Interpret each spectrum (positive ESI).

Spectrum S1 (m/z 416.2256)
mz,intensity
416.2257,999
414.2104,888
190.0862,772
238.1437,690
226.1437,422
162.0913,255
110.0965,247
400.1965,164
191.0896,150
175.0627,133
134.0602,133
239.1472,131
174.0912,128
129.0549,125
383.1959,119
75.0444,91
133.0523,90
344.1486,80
Ion C23H31N2O5+, likely [M+H]+ of C23H30N2O5; structure open. What was isolated is the M+1 isotope of that ion. It comes off at 831 s.

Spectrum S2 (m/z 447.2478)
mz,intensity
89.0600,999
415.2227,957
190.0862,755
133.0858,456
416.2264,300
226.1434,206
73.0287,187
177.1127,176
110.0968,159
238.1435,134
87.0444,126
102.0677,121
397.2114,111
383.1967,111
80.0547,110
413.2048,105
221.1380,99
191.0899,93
Best ion formula, uncertain: C24H35N2O6+. It comes off at 833 s.
Fragment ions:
- 415.2227: C23H31N2O5+ (loss of CH4O)
- 397.2114: C23H29N2O4+ (loss of CH6O2)
- 383.1967: C22H27N2O4+ (loss of C2H8O2)
- 238.1435: C13H20NO3+
- 226.1434: C12H20NO3+
- 190.0862: C11H12NO2+
- 110.0968: C7H12N+
- 87.0444: C4H7O2+
- 73.0287: C3H5O2+

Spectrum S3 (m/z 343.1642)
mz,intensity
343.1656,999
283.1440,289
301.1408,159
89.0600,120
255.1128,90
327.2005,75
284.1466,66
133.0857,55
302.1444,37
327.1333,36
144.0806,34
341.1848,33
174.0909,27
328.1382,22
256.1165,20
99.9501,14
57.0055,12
Best ion formula, uncertain: C19H23N2O4+. It comes off at 831 s.
Fragment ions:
- 343.1656: C19H23N2O4+ (precursor)
- 327.1333: C18H19N2O4+ (loss of CH4)
- 283.1440: C17H19N2O2+ (loss of C2H4O2)
- 255.1128: C15H15N2O2+ (loss of C4H8O2)
- 174.0909: C11H12NO+
- 144.0806: C10H10N+

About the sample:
Source: Mitragyna speciosa
MS platform: Q Exactive Plus
Method: positive mode, Q Exactive Plus
Strain: red vein
Material: leaf
Title: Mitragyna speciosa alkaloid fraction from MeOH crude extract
Tags: Natural Product
Accession: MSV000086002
